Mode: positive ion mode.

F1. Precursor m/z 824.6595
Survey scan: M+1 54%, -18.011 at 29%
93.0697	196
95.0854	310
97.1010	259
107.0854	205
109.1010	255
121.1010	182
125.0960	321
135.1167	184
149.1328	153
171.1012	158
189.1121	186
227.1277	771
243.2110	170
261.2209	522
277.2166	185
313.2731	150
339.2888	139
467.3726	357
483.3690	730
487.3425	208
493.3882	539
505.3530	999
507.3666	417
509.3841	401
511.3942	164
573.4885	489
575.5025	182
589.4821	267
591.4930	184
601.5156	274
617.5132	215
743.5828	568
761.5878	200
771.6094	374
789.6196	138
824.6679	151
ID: Tentative composition C48H90NO9+. This scan alone may not settle the call. Retention time: 360 s. Collision energy 35.
Fragment ions: 824.6679 C48H90NO9+ (precursor); 789.6196 C48H85O8+ (loss of H2O + NH3); 771.6094 C48H83O7+ (loss of 2 H2O + NH3); 761.5878 C46H81O8+ (loss of C2H9NO); 743.5828 C46H79O7+ (loss of C2H11NO2); 617.5132 C39H69O5+; 601.5156 C39H69O4+; 589.4821 C37H65O5+; 575.5025 C37H67O4+; 573.4885 C37H65O4+; 509.3841 C30H53O6+; 507.3666 C30H51O6+; 493.3882 C30H53O5+; 483.3690 C28H51O6+; 467.3726 C28H51O5+; 339.2888 C21H39O3+; 313.2731 C19H37O3+; 277.2166 C18H29O2+; 261.2209 C18H29O+; 243.2110 C18H27+; 227.1277 C12H19O4+; 189.1121 C9H17O4+; 171.1012 C9H15O3+; 149.1328 C11H17+; 135.1167 C10H15+; 125.0960 C8H13O+; 121.1010 C9H13+; 109.1010 C8H13+; 107.0854 C8H11+; 97.1010 C7H13+; 95.0854 C7H11+; 93.0697 C7H9+

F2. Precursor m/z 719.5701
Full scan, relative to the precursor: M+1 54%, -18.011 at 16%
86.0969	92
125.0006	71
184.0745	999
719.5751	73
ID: Ion C39H80N2O7P+, likely [M+H]+ of C39H79N2O7P; structure open. Retention time: 361 s. Collision energy 35.
Fragment ions: 719.5751 C39H80N2O7P+ (precursor); 184.0745 C12H10NO+; 125.0006 C2H6O4P+; 86.0969 C5H12N+

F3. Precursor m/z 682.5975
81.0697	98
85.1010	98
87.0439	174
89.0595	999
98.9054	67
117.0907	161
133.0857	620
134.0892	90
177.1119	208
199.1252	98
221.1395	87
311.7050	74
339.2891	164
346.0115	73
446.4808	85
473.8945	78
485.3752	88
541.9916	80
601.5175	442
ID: Tentative composition C41H80NO6+. The spectrum may be mixed. Retention time: 361 s. Collision energy 35.
Fragment ions: 601.5175 C39H69O4+ (loss of C2H11NO2); 339.2891 C21H39O3+; 117.0907 C6H13O2+; 87.0439 C4H7O2+; 85.1010 C6H13+; 81.0697 C6H9+

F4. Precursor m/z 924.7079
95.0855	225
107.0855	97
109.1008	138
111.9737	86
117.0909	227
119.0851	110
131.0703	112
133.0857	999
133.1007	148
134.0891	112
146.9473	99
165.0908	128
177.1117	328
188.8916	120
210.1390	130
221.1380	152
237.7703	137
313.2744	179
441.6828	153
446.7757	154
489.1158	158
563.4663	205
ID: Low-mass fragments fit 131.0703 C6H11O3+, 119.0851 C9H11+, 117.0909 C6H13O2+, 109.1008 C8H13+, 107.0855 C8H11+, 95.0855 C7H11+. The spectrum may be mixed. Retention time: 362 s. Collision energy 35.

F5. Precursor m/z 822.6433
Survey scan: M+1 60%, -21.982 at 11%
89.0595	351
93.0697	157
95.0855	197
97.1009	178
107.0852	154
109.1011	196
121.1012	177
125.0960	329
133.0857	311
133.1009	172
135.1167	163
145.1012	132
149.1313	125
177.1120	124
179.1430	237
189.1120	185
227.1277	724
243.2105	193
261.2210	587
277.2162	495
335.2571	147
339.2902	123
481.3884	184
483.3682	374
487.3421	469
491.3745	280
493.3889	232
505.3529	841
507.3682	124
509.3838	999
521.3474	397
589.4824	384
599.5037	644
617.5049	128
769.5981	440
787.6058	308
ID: Tentative composition C48H88NO9+. Retention time: 362 s. Collision energy 35.
Fragment ions: 787.6058 C48H83O8+ (loss of H2O + NH3); 769.5981 C48H81O7+ (loss of 2 H2O + NH3); 599.5037 C39H67O4+; 589.4824 C37H65O5+; 521.3474 C30H49O7+; 509.3838 C30H53O6+; 507.3682 C30H51O6+; 505.3529 C30H49O6+; 493.3889 C30H53O5+; 491.3745 C30H51O5+; 483.3682 C28H51O6+; 481.3884 C29H53O5+; 339.2902 C21H39O3+; 335.2571 C21H35O3+; 277.2162 C18H29O2+; 261.2210 C18H29O+; 243.2105 C18H27+; 227.1277 C12H19O4+; 189.1120 C9H17O4+; 179.1430 C12H19O+; 149.1313 C11H17+; 145.1012 C11H13+; 135.1167 C10H15+; 125.0960 C8H13O+; 121.1012 C9H13+; 109.1011 C8H13+; 107.0852 C8H11+; 97.1009 C7H13+; 95.0855 C7H11+; 93.0697 C7H9+

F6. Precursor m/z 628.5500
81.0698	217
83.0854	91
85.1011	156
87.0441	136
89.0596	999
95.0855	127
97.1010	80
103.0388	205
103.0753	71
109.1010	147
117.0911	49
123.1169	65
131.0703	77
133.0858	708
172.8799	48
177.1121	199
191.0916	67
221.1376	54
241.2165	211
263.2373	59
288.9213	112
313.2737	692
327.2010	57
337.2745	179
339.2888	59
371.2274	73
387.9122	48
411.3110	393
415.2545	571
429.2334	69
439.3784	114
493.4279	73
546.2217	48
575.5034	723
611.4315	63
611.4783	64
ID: Tentative composition C37H74NO6+. The spectrum may be mixed. Retention time: 363 s. Collision energy 35.
Fragment ions: 575.5034 C37H67O4+ (loss of 2 H2O + NH3); 439.3784 C27H51O4+; 339.2888 C21H39O3+; 337.2745 C21H37O3+; 313.2737 C19H37O3+; 263.2373 C18H31O+; 241.2165 C15H29O2+; 191.0916 C8H15O5+; 131.0703 C6H11O3+; 123.1169 C9H15+; 117.0911 C6H13O2+; 109.1010 C8H13+; 103.0753 C5H11O2+; 103.0388 C4H7O3+; 97.1010 C7H13+; 95.0855 C7H11+; 87.0441 C4H7O2+; 85.1011 C6H13+; 83.0854 C6H11+; 81.0698 C6H9+

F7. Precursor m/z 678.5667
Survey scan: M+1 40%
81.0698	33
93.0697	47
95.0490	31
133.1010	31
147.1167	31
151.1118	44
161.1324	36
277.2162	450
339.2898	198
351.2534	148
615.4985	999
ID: Ion C41H76NO6+, likely [M+NH4]+ of C41H72O6; structure open. Class: Glycerolipids. Retention time: 363 s. Collision energy 35.
Fragment ions: 615.4985 C39H67O5+ (loss of C2H9NO); 351.2534 C21H35O4+; 339.2898 C21H39O3+; 277.2162 C18H29O2+; 151.1118 C10H15O+; 93.0697 C7H9+

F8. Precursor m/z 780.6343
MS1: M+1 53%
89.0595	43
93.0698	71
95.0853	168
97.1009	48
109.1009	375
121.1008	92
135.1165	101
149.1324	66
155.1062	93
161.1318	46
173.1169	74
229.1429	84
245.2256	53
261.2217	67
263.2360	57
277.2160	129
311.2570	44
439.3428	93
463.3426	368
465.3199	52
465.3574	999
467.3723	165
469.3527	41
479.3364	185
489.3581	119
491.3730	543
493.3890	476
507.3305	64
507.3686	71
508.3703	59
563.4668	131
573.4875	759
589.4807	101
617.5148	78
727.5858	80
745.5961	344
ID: Tentative composition C46H86NO8+. Retention time: 363 s. Collision energy 35.
Fragment ions: 745.5961 C46H81O7+ (loss of H2O + NH3); 727.5858 C46H79O6+ (loss of 2 H2O + NH3); 617.5148 C39H69O5+; 589.4807 C37H65O5+; 573.4875 C37H65O4+; 563.4668 C35H63O5+; 507.3686 C30H51O6+; 493.3890 C30H53O5+; 491.3730 C30H51O5+; 479.3364 C28H47O6+; 469.3527 C27H49O6+; 467.3723 C28H51O5+; 465.3574 C28H49O5+; 465.3199 C27H45O6+; 463.3426 C28H47O5+; 439.3428 C26H47O5+; 311.2570 C19H35O3+; 277.2160 C18H29O2+; 263.2360 C18H31O+; 261.2217 C18H29O+; 245.2256 C18H29+; 229.1429 C12H21O4+; 173.1169 C9H17O3+; 161.1318 C12H17+; 155.1062 C9H15O2+; 149.1324 C11H17+; 135.1165 C10H15+; 121.1008 C9H13+; 109.1009 C8H13+; 97.1009 C7H13+; 95.0853 C7H11+; 93.0698 C7H9+

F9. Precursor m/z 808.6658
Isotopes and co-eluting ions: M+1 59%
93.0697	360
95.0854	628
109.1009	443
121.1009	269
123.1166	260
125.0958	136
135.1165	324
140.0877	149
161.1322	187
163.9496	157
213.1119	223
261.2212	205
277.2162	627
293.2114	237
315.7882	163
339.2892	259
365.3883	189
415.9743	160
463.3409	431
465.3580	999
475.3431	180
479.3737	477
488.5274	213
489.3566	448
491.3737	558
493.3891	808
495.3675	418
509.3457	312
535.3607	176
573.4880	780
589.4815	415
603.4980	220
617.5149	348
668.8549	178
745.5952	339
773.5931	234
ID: Tentative composition C48H90NO8+. Retention time: 363 s. Collision energy 35.
Fragment ions: 745.5952 C46H81O7+ (loss of C2H9NO); 617.5149 C39H69O5+; 603.4980 C38H67O5+; 589.4815 C37H65O5+; 573.4880 C37H65O4+; 509.3457 C29H49O7+; 495.3675 C29H51O6+; 493.3891 C30H53O5+; 491.3737 C30H51O5+; 479.3737 C29H51O5+; 465.3580 C28H49O5+; 463.3409 C28H47O5+; 339.2892 C21H39O3+; 293.2114 C18H29O3+; 277.2162 C18H29O2+; 261.2212 C18H29O+; 213.1119 C11H17O4+; 161.1322 C12H17+; 135.1165 C10H15+; 125.0958 C8H13O+; 123.1166 C9H15+; 121.1009 C9H13+; 109.1009 C8H13+; 95.0854 C7H11+; 93.0697 C7H9+

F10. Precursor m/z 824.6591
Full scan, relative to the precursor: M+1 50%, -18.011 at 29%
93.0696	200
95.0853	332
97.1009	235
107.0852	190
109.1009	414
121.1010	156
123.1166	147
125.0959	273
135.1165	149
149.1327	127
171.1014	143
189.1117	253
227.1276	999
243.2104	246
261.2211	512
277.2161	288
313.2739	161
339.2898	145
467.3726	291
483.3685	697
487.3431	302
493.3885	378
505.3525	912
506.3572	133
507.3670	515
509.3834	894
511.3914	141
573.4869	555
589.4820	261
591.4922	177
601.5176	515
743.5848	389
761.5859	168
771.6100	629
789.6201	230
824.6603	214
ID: Tentative composition C48H90NO9+. Retention time: 363 s. Collision energy 35.
Fragment ions: 824.6603 C48H90NO9+ (precursor); 789.6201 C48H85O8+ (loss of H2O + NH3); 771.6100 C48H83O7+ (loss of 2 H2O + NH3); 601.5176 C39H69O4+; 589.4820 C37H65O5+; 573.4869 C37H65O4+; 509.3834 C30H53O6+; 507.3670 C30H51O6+; 493.3885 C30H53O5+; 483.3685 C28H51O6+; 467.3726 C28H51O5+; 339.2898 C21H39O3+; 313.2739 C19H37O3+; 277.2161 C18H29O2+; 261.2211 C18H29O+; 243.2104 C18H27+; 227.1276 C12H19O4+; 189.1117 C9H17O4+; 171.1014 C9H15O3+; 149.1327 C11H17+; 135.1165 C10H15+; 125.0959 C8H13O+; 123.1166 C9H15+; 121.1010 C9H13+; 109.1009 C8H13+; 107.0852 C8H11+; 97.1009 C7H13+; 95.0853 C7H11+; 93.0696 C7H9+

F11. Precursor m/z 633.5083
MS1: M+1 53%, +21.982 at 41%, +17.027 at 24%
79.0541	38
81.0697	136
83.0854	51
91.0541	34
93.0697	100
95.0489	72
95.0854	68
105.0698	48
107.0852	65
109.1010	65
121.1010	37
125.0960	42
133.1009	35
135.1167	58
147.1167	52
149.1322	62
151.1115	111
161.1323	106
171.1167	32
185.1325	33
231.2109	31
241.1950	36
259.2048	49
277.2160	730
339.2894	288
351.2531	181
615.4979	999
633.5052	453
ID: Tentative composition C39H69O6+. Retention time: 364 s. Collision energy 35.
Fragment ions: 633.5052 C39H69O6+ (precursor); 615.4979 C39H67O5+ (loss of H2O); 351.2531 C21H35O4+; 339.2894 C21H39O3+; 277.2160 C18H29O2+; 259.2048 C18H27O+; 161.1323 C12H17+; 151.1115 C10H15O+; 149.1322 C11H17+; 147.1167 C11H15+; 135.1167 C10H15+; 125.0960 C8H13O+; 109.1010 C8H13+; 107.0852 C8H11+; 105.0698 C8H9+; 95.0854 C7H11+; 95.0489 C6H7O+; 93.0697 C7H9+; 83.0854 C6H11+; 81.0697 C6H9+

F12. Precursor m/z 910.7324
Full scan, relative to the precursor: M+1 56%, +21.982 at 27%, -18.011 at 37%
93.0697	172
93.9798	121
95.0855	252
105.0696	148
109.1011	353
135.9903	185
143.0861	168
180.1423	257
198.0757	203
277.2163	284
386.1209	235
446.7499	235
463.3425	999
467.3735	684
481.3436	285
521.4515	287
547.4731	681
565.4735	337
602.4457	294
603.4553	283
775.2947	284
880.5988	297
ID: Low-mass fragments fit 109.1011 C8H13+, 105.0696 C8H9+, 95.0855 C7H11+, 93.0697 C7H9+. Retention time: 364 s. Collision energy 35.

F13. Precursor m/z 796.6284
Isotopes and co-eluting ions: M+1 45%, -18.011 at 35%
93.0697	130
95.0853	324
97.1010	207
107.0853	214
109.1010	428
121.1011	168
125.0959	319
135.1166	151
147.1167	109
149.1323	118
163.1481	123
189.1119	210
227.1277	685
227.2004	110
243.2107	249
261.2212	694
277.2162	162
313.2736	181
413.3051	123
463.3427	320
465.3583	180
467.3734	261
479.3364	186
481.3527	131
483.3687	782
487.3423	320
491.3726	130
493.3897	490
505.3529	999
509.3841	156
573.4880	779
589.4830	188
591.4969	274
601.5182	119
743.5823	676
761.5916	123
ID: Tentative composition C46H86NO9+. Retention time: 364 s. Collision energy 35.
Fragment ions: 761.5916 C46H81O8+ (loss of H2O + NH3); 743.5823 C46H79O7+ (loss of 2 H2O + NH3); 601.5182 C39H69O4+; 591.4969 C37H67O5+; 589.4830 C37H65O5+; 573.4880 C37H65O4+; 509.3841 C30H53O6+; 493.3897 C30H53O5+; 491.3726 C30H51O5+; 483.3687 C28H51O6+; 481.3527 C28H49O6+; 479.3364 C28H47O6+; 467.3734 C28H51O5+; 465.3583 C28H49O5+; 463.3427 C28H47O5+; 413.3051 C27H41O3+; 313.2736 C19H37O3+; 277.2162 C18H29O2+; 261.2212 C18H29O+; 243.2107 C18H27+; 227.2004 C14H27O2+; 227.1277 C12H19O4+; 189.1119 C9H17O4+; 163.1481 C12H19+; 149.1323 C11H17+; 147.1167 C11H15+; 135.1166 C10H15+; 125.0959 C8H13O+; 121.1011 C9H13+; 109.1010 C8H13+; 107.0853 C8H11+; 97.1010 C7H13+; 95.0853 C7H11+; 93.0697 C7H9+

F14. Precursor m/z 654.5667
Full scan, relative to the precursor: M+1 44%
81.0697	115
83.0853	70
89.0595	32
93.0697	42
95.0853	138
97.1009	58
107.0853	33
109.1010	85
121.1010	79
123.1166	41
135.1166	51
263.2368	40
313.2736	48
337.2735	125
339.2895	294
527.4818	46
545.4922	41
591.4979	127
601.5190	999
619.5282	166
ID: Ion C39H76NO6+, likely [M+NH4]+ of C39H72O6; structure open. Retention time: 365 s. Collision energy 35.
Fragment ions: 619.5282 C39H71O5+ (loss of H2O + NH3); 601.5190 C39H69O4+ (loss of 2 H2O + NH3); 591.4979 C37H67O5+ (loss of C2H9NO); 545.4922 C36H65O3+; 527.4818 C36H63O2+; 339.2895 C21H39O3+; 337.2735 C21H37O3+; 313.2736 C19H37O3+; 135.1166 C10H15+; 123.1166 C9H15+; 121.1010 C9H13+; 109.1010 C8H13+; 97.1009 C7H13+; 95.0853 C7H11+; 93.0697 C7H9+; 83.0853 C6H11+; 81.0697 C6H9+

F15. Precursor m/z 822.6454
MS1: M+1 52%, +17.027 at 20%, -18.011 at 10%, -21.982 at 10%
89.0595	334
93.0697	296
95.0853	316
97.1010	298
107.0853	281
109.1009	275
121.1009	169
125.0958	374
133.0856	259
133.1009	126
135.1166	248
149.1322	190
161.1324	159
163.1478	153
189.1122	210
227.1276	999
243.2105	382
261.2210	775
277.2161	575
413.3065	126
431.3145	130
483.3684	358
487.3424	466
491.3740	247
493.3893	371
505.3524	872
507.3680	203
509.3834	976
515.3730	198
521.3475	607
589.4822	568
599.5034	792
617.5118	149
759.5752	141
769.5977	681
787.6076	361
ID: Tentative composition C48H88NO9+. Retention time: 365 s. Collision energy 35.
Fragment ions: 787.6076 C48H83O8+ (loss of H2O + NH3); 769.5977 C48H81O7+ (loss of 2 H2O + NH3); 759.5752 C46H79O8+ (loss of C2H9NO); 617.5118 C39H69O5+; 599.5034 C39H67O4+; 589.4822 C37H65O5+; 521.3475 C30H49O7+; 509.3834 C30H53O6+; 507.3680 C30H51O6+; 505.3524 C30H49O6+; 493.3893 C30H53O5+; 491.3740 C30H51O5+; 483.3684 C28H51O6+; 431.3145 C27H43O4+; 413.3065 C30H39N+•; 277.2161 C18H29O2+; 261.2210 C18H29O+; 243.2105 C18H27+; 227.1276 C12H19O4+; 189.1122 C9H17O4+; 163.1478 C12H19+; 161.1324 C12H17+; 149.1322 C11H17+; 135.1166 C10H15+; 125.0958 C8H13O+; 121.1009 C9H13+; 109.1009 C8H13+; 107.0853 C8H11+; 97.1010 C7H13+; 95.0853 C7H11+; 93.0697 C7H9+

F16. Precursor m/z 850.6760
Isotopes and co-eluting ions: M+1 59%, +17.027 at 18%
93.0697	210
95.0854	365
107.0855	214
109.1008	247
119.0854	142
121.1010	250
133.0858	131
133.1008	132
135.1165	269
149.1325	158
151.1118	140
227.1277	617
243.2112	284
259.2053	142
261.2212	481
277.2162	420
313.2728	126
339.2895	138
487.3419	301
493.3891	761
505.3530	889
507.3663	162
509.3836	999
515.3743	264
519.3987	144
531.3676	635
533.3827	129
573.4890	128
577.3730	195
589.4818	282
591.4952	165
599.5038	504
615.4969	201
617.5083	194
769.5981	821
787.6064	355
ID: Low-mass fragments fit 151.1118 C10H15O+, 149.1325 C11H17+, 135.1165 C10H15+, 121.1010 C9H13+, 119.0854 C9H11+, 109.1008 C8H13+, 107.0855 C8H11+, 95.0854 C7H11+, 93.0697 C7H9+. Retention time: 365 s. Collision energy 35.

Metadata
Source: Homo sapiens
Instrument: Obitrap ID-X Tribrid
Method: reversed-phase C18, positive ESI, lipidomics
Time: 2-10 days (fresh, pre-placement)
Clinical group: deceased body donor
Decomposition stage: Fresh
Material: tibial bone
Project: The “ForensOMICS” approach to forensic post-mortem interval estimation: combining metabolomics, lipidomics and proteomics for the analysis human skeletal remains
